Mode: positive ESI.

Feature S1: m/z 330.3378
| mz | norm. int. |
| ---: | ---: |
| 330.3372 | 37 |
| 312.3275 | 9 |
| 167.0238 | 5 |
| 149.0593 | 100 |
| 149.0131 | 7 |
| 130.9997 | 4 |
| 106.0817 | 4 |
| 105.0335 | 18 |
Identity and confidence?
Likely formula C20H40O2 ([M+NH4]+, ion C20H44NO2+). Observed at 7.1 min.

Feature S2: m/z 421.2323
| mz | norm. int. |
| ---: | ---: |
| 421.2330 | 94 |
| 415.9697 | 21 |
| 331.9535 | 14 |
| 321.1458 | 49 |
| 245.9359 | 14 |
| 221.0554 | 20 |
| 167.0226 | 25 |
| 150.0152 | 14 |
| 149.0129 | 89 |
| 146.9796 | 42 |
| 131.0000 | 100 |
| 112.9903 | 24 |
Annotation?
Main product ions: 321.1458 C12H27NaO6P+, 221.0554 C6H15NaO5P+. Best ion formula, uncertain: C18H39NaO7P+. Observed at 7.3 min.

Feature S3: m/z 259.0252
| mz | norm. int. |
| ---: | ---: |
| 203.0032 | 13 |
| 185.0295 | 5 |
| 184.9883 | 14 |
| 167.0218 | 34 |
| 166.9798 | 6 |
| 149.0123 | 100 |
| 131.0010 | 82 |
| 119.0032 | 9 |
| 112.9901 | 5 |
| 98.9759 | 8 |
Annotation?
Likely metal adduct ion. Confidence 0.82. Observed at 7.5 min.

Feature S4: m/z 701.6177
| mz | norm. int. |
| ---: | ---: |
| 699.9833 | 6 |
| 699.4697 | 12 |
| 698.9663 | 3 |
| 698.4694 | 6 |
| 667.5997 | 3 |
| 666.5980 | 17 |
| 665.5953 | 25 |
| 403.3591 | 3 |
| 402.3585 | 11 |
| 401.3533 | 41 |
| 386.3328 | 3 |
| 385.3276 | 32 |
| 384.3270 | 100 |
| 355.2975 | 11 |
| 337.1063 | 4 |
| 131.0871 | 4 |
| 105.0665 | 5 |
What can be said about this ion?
Peaks explained: 665.5953 C44H77N2O2+, 401.3533 C26H45N2O+, 384.3270 C26H42NO+. Best ion formula, uncertain: C44H81N2O4+. Class: Fatty Acyls. Confidence 0.67. Observed at 9.6 min.
Chance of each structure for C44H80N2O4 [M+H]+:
  CCCCCCC(O)CCCCCCCCCCC(=O)NCc1cccc(CNC(=O)CCCCCCCCCCC(O)CCCCCC)c1 (28%)
  CCCCCCC(O)CCCCCCCCCCC(=O)NCc1ccc(CNC(=O)CCCCCCCCCCC(O)CCCCCC)cc1 (17%)
  CCCCCCCC(O)CCCCCCCCCC(=O)NCc1cccc(CNC(=O)CCCCCCCCCC(O)CCCCCCC)c1 (3%)
  none of these (52%)

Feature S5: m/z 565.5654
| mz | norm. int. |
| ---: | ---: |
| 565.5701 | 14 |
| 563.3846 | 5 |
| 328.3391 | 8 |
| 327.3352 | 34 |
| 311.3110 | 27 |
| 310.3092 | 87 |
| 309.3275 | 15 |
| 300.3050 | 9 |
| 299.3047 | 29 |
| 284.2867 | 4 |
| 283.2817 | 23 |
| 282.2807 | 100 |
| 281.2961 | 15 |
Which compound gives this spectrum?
Main product ions: 310.3092 C20H40NO+, 282.2807 C18H36NO+. Tentatively N-[2-(hexadecanoylamino)ethyl]octadecanamide, CCCCCCCCCCCCCCCCCC(=O)NCCNC(=O)CCCCCCCCCCCCCCC or a related isomer (C36H72N2O2, [M+H]+). Class: Fatty Acyls. Confidence 0.52. Observed at 10.2 min.
Chance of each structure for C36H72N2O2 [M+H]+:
  N-[2-(hexadecanoylamino)ethyl]octadecanamide, CCCCCCCCCCCCCCCCCC(=O)NCCNC(=O)CCCCCCCCCCCCCCC (43%)
  none of these (57%)

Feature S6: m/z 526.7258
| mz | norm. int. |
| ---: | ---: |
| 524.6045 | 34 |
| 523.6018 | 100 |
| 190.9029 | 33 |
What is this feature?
Likely inorganic or metal-containing ion. Confidence 0.80. Observed at 11.0 min.

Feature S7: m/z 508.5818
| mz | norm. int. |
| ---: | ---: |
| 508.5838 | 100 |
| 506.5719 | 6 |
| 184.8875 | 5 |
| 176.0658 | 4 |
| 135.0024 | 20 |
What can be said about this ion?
Best ion formula, uncertain: C35H74N+. Observed at 11.7 min.

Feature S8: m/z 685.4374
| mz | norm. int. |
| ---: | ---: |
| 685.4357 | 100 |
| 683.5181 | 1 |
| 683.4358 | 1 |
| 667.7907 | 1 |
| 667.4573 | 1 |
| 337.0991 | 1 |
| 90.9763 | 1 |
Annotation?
Composition C42H63NaO4P+; not identified further. Another ion of the same compound would help confirm this. Observed at 11.8 min.

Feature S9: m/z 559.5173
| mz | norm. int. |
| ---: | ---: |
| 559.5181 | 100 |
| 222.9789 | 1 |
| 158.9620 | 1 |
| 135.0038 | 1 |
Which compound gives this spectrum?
Composition C34H68N2NaO2+; not identified further. Another ion of the same compound would help confirm this. Observed at 11.9 min.

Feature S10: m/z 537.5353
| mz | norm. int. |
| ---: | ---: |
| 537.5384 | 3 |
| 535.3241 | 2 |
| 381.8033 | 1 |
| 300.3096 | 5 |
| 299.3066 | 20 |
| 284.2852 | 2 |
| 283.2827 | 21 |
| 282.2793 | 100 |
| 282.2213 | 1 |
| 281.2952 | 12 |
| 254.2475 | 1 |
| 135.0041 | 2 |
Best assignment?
Peaks explained: 299.3066 C18H39N2O+, 282.2793 C18H36NO+, 281.2952 C18H37N2+. Tentatively N-[2-(hexadecanoylamino)ethyl]hexadecanamide, CCCCCCCCCCCCCCCC(=O)NCCNC(=O)CCCCCCCCCCCCCCC or a related isomer (C34H68N2O2, [M+H]+). Class: Fatty Acyls. Confidence 0.68. Observed at 12.0 min.
Chance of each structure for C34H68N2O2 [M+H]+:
  N-[2-(hexadecanoylamino)ethyl]hexadecanamide, CCCCCCCCCCCCCCCC(=O)NCCNC(=O)CCCCCCCCCCCCCCC (68%)
  none of these (32%)

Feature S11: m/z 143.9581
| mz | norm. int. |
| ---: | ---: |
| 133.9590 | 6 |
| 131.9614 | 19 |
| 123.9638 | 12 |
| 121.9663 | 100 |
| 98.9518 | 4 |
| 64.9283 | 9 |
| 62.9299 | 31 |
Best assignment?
Likely inorganic or metal-containing ion. Confidence 0.80. Observed at 12.0 min.

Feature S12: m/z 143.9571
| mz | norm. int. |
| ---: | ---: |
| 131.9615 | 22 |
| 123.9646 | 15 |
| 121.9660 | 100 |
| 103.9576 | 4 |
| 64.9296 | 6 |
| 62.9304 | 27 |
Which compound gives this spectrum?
Likely inorganic or metal-containing ion. Confidence 0.80. Observed at 12.9 min.

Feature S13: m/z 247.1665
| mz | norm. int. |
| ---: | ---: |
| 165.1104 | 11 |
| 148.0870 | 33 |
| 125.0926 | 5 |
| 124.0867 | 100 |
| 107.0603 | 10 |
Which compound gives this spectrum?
Best ion formula, uncertain: C12H19N6+. Confidence 0.74. Observed at 13.1 min.

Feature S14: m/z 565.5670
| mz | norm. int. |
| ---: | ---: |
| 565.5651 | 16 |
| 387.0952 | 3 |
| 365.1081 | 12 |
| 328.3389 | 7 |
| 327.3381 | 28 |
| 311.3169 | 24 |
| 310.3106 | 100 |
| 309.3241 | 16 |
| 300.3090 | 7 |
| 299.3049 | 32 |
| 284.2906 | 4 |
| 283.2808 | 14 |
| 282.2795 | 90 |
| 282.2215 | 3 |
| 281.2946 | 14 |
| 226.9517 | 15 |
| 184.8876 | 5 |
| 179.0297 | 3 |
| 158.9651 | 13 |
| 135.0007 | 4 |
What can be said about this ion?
Fragment formulas: 310.3106 C20H40NO+, 282.2795 C18H36NO+. Tentatively N-[2-(hexadecanoylamino)ethyl]octadecanamide, CCCCCCCCCCCCCCCCCC(=O)NCCNC(=O)CCCCCCCCCCCCCCC or a related isomer (C36H72N2O2, [M+H]+). Confidence 0.57. Observed at 13.1 min.
Chance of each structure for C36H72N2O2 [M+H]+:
  N-[2-(hexadecanoylamino)ethyl]octadecanamide, CCCCCCCCCCCCCCCCCC(=O)NCCNC(=O)CCCCCCCCCCCCCCC (57%)
  none of these (43%)

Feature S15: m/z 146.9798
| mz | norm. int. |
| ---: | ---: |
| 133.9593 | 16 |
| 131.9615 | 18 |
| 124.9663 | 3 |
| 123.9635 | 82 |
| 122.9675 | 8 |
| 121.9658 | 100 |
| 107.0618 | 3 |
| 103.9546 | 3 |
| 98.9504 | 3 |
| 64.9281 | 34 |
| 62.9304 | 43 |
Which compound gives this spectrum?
Likely inorganic or metal-containing ion. Confidence 0.80. Observed at 13.2 min.

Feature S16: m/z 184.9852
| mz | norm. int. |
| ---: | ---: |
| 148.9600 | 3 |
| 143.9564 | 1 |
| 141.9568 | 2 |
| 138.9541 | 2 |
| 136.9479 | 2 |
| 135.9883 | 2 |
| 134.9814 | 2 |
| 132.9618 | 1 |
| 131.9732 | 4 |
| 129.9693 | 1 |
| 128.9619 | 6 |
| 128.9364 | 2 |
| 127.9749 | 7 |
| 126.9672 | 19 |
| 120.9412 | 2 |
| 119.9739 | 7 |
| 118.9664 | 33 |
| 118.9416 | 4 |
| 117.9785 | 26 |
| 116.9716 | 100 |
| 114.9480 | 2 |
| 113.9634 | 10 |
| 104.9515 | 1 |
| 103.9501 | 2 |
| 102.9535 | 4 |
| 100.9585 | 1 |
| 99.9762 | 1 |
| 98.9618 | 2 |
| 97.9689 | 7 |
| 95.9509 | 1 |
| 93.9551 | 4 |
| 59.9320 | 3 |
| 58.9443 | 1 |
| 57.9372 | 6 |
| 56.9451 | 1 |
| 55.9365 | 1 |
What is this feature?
Likely inorganic or metal-containing ion. Confidence 0.80. Observed at 13.2 min.

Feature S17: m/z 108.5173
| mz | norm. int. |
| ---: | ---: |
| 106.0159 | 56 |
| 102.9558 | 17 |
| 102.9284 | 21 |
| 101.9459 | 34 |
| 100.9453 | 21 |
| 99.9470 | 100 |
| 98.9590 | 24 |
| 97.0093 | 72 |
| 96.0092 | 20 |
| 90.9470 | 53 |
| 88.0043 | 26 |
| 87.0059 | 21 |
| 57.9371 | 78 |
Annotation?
Likely inorganic or metal-containing ion. A better scan would help confirm this. Confidence 0.78. Observed at 13.2 min.

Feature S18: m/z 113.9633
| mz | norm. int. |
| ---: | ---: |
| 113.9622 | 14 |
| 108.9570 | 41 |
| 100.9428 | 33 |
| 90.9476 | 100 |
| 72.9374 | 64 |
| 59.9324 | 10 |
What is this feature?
Likely inorganic or metal-containing ion. Confidence 0.80. Observed at 13.3 min.

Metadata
Instrument: maXis
Run details: method: C18 RP-UHPLC, positive mode, maXis Impact; run type: blank
Title: GFOP - Food - Plate3 fermentedLQ
Accession: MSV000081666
